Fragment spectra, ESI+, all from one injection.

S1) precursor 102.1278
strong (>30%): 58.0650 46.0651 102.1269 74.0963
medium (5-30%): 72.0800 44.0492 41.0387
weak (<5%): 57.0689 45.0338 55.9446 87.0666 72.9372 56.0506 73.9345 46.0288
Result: [M+H]+ of C6H15N, probably Triethylamine, CCN(CC)CC. Class: Organonitrogen compounds.
Candidates for C6H15N [M+H]+, with the chance of each: Triethylamine, CCN(CC)CC: 0.80; other: 0.20
Peak assignments: 102.1269 = C6H16N+ (precursor); 74.0963 = C4H12N+ (C2H4 lost); 72.0800 = C4H10N+ (C2H6 lost); 58.0650 = C3H8N+ (C3H8 lost); 57.0689 = C4H9+ (C2H7N lost); 46.0651 = C2H8N+ (C4H8 lost); 44.0492 = C2H6N+ (C4H10 lost); 41.0387 = C3H5+ (C3H11N lost)

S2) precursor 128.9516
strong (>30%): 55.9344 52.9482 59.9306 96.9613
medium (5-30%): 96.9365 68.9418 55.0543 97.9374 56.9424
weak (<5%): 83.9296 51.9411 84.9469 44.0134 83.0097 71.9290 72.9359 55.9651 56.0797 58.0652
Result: Likely inorganic or metal-containing ion.

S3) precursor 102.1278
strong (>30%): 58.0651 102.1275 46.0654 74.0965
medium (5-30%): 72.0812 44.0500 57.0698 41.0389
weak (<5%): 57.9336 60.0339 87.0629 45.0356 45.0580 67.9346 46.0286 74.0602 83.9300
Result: [M+H]+ of C6H15N, probably Triethylamine, CCN(CC)CC.
Candidates for C6H15N [M+H]+, with the chance of each: Triethylamine, CCN(CC)CC: 0.80; other: 0.20
Peak assignments: 102.1275 = C6H16N+ (precursor); 74.0965 = C4H12N+ (C2H4 lost); 72.0812 = C4H10N+ (C2H6 lost); 58.0651 = C3H8N+ (C3H8 lost); 57.0698 = C4H9+ (C2H7N lost); 46.0654 = C2H8N+ (C4H8 lost); 44.0500 = C2H6N+ (C4H10 lost); 41.0389 = C3H5+ (C3H11N lost)

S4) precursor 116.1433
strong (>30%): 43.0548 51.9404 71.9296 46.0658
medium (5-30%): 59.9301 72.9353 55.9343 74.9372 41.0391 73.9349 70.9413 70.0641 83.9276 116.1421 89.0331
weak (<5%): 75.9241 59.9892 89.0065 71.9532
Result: Likely formula C7H17N ([M+H]+, ion C7H18N+). Much of the strong signal is not assigned to this ion.

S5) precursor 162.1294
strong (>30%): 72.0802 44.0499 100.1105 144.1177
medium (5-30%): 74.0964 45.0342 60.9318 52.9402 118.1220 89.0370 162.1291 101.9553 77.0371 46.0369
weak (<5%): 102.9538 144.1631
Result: Neutral losses: H2O to 144.1177. Low-mass fragments fit 74.0964 C4H12N+, 72.0802 C4H10N+, 44.0499 C2H6N+. Formula: undetermined. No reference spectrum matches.

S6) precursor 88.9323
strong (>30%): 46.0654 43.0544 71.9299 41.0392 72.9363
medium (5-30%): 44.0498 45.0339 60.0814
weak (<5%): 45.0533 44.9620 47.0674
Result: Probably not a sample metabolite as such: iron adduct ion, FeHO2+.

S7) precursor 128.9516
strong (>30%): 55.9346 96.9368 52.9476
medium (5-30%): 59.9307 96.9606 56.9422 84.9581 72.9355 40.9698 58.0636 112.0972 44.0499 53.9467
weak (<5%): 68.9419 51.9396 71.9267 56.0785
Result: Likely inorganic or metal-containing ion.

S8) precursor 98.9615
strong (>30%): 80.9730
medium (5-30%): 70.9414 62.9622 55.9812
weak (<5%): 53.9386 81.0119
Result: Likely inorganic or metal-containing ion.

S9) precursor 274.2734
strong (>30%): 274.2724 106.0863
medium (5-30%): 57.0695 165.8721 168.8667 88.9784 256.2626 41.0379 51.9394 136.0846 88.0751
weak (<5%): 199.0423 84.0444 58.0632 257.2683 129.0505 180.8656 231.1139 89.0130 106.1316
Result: Ion formula C16H36NO2+; adduct and structure open.

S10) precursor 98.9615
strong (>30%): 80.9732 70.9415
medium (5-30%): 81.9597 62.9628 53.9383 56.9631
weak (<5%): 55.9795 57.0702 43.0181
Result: Likely inorganic or metal-containing ion.

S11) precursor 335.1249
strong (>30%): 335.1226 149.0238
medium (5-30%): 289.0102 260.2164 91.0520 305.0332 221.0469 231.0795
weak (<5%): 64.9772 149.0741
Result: Tentatively Benzyl butyl phthalate, CCCCOC(=O)c1ccccc1C(=O)OCc1ccccc1 or a related isomer (C19H20O4, [M+Na]+).

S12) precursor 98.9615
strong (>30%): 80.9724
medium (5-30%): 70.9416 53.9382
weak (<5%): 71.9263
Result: Likely inorganic or metal-containing ion. A better scan would help confirm this.

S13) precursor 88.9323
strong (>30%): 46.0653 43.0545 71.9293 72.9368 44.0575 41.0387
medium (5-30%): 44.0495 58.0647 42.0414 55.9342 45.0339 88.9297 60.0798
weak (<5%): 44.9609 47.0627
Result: Probably not a sample metabolite as such: iron adduct ion, FeHO2+.

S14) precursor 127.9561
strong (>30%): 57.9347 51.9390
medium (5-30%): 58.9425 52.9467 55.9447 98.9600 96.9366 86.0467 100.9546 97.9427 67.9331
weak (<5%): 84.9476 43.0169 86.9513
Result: Likely inorganic or metal-containing ion.

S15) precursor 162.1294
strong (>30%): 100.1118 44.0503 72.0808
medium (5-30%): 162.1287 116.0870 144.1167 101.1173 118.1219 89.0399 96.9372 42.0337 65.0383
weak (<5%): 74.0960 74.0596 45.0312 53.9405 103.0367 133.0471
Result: Neutral losses: C2H6O to 116.0870. Low-mass fragments fit 100.1118 C6H14N+, 72.0808 C4H10N+, 65.0383 C5H5+, 44.0503 C2H6N+, 42.0337 C2H4N+. Formula: undetermined. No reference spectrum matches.

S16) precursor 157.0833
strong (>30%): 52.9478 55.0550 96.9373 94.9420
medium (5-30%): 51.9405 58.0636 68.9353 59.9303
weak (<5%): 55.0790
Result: Likely inorganic or metal-containing ion.

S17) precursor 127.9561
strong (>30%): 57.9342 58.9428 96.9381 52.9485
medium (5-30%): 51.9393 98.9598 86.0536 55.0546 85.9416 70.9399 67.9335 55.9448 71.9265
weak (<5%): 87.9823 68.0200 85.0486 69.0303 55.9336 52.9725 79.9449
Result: Likely inorganic or metal-containing ion.

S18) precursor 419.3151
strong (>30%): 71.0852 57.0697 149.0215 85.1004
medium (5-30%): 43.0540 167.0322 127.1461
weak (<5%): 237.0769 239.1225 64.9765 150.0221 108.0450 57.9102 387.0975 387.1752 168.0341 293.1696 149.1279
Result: Ion formula probably C26H43O4+. This spectrum alone may not be enough to confirm it.
Peak assignments: 85.1004 = C6H13+; 71.0852 = C5H11+; 57.0697 = C4H9+; 43.0540 = C3H7+

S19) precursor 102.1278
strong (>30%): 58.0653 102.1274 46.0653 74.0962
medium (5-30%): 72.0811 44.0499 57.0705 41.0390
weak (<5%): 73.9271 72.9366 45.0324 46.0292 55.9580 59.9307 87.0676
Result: [M+H]+ of C6H15N, probably Triethylamine, CCN(CC)CC.
Candidates for C6H15N [M+H]+, with the chance of each: Triethylamine, CCN(CC)CC: 0.80; other: 0.20
Peak assignments: 102.1274 = C6H16N+ (precursor); 74.0962 = C4H12N+ (C2H4 lost); 72.0811 = C4H10N+ (C2H6 lost); 58.0653 = C3H8N+ (C3H8 lost); 57.0705 = C4H9+ (C2H7N lost); 46.0653 = C2H8N+ (C4H8 lost); 44.0499 = C2H6N+ (C4H10 lost); 41.0390 = C3H5+ (C3H11N lost)

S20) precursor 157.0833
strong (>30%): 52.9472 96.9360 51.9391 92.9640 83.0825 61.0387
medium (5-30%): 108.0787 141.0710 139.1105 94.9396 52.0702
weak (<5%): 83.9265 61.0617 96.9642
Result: Likely inorganic or metal-containing ion.

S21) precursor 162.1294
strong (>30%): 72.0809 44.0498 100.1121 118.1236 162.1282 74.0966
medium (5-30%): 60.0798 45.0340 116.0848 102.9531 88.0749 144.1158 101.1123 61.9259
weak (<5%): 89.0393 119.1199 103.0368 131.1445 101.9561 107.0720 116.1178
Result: Low-mass fragments fit 100.1121 C6H14N+, 74.0966 C4H12N+, 72.0809 C4H10N+, 60.0798 C3H10N+, 44.0498 C2H6N+. Formula: undetermined. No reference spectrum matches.

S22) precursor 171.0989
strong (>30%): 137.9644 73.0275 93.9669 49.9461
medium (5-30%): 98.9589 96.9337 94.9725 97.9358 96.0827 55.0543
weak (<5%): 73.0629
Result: Low-mass fragments fit 73.0275 C3H5O2+. Formula: undetermined. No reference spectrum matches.

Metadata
Organism or sample type: Homo sapiens
MS platform: 6545 Q-TOF LC/MS
Dataset: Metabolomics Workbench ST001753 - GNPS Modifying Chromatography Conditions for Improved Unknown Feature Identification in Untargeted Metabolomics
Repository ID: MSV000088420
